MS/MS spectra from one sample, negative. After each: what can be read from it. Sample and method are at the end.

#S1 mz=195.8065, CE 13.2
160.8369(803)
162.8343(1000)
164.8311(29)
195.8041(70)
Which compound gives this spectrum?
Likely inorganic or metal-containing ion. RT = 4 s

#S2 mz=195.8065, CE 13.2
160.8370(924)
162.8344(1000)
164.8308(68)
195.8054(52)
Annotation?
Likely inorganic or metal-containing ion. RT = 29 s

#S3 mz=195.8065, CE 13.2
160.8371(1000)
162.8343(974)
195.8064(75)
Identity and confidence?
Likely inorganic or metal-containing ion. RT = 53 s

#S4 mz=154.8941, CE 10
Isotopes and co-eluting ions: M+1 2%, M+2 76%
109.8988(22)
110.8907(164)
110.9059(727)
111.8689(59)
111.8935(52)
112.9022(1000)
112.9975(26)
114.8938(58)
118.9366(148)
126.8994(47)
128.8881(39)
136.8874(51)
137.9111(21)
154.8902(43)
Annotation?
Likely inorganic or metal-containing ion. RT = 61 s

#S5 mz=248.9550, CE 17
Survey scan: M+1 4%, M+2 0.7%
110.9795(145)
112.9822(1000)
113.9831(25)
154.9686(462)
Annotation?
Likely inorganic or metal-containing ion. RT = 64 s

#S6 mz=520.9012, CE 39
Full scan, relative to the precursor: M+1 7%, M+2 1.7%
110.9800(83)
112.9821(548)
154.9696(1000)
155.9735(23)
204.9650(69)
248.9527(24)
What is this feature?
Likely inorganic or metal-containing ion. RT = 65 s

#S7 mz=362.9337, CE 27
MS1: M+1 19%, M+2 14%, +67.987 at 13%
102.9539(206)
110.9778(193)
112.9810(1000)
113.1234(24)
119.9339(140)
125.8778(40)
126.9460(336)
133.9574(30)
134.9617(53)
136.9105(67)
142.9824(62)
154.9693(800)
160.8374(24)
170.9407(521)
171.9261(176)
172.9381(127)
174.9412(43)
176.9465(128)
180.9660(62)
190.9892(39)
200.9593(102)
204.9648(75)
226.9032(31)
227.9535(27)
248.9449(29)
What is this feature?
Likely inorganic or metal-containing ion. RT = 65 s

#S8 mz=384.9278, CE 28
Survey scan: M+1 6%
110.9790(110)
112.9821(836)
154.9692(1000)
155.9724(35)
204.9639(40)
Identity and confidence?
Likely inorganic or metal-containing ion. RT = 65 s

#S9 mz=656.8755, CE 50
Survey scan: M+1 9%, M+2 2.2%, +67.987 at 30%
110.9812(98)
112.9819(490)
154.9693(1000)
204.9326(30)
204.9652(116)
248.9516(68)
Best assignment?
Likely inorganic or metal-containing ion. RT = 67 s

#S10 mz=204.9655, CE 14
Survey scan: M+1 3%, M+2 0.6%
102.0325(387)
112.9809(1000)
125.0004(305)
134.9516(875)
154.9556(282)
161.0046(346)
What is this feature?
Ion C2H7O7P2-, likely [M-H]- of C2H8O7P2; structure open. Some main peaks are unassigned, so the spectrum may be mixed. RT = 68 s

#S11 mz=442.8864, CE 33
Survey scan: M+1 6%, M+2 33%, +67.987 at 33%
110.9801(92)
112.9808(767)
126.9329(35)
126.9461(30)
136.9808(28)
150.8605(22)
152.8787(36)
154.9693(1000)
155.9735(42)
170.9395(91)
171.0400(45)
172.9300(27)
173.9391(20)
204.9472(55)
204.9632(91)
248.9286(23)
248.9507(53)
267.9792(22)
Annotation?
Likely inorganic or metal-containing ion. RT = 69 s

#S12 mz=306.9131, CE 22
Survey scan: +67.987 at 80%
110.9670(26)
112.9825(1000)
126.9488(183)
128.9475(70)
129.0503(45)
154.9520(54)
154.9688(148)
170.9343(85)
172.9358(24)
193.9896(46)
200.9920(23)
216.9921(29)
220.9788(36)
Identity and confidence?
Likely inorganic or metal-containing ion. RT = 69 s

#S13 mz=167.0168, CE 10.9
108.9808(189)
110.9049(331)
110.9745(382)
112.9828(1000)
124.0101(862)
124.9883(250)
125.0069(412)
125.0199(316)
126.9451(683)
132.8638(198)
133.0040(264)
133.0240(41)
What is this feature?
Losses from the precursor: C2H2O to 125.0069, HNCO to 124.0101. No formula scored well. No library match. RT = 72 s

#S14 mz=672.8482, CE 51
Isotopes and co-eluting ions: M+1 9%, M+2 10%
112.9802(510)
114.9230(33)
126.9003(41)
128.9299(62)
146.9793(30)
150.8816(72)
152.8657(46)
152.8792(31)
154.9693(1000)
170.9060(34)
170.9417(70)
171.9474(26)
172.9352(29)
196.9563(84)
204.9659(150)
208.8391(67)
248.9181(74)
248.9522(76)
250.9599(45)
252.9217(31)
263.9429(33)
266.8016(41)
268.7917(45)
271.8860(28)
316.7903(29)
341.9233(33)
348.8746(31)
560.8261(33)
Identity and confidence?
Likely inorganic or metal-containing ion. A better scan would help confirm this. RT = 72 s

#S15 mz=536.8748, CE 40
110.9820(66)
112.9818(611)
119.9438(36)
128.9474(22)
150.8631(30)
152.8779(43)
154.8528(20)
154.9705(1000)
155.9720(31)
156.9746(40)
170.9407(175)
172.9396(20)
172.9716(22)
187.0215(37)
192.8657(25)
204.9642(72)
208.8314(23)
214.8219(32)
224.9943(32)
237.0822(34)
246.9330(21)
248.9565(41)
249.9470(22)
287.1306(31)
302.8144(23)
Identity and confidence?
Likely inorganic or metal-containing ion. RT = 73 s

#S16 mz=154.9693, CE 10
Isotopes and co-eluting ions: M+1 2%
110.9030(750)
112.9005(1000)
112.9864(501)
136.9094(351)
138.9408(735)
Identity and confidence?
Likely inorganic or metal-containing ion. A better scan would help confirm this. RT = 77 s

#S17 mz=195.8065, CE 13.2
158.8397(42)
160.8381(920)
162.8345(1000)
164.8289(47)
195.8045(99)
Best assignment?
Likely inorganic or metal-containing ion. RT = 80 s

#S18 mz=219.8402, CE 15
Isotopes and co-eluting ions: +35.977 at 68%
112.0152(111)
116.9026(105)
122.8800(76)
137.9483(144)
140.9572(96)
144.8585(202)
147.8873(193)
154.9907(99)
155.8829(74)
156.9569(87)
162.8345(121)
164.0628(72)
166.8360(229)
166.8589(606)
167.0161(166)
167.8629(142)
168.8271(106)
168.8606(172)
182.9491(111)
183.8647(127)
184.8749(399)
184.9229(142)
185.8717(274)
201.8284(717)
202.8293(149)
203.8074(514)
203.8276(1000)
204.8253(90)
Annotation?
Likely inorganic or metal-containing ion. A better scan would help confirm this. RT = 99 s

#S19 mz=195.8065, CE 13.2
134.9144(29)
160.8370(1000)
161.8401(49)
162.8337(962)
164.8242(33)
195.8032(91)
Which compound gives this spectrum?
Likely inorganic or metal-containing ion. RT = 112 s

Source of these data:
Sample origin: Homo sapiens
Instrument: Agilent 6550 QTOF
Method: RPLC negative mode
Clinical group: unexplained infertility
Material: follicular fluid
This injection: fertility status: UI; sample source: Follicular fluid
Dataset: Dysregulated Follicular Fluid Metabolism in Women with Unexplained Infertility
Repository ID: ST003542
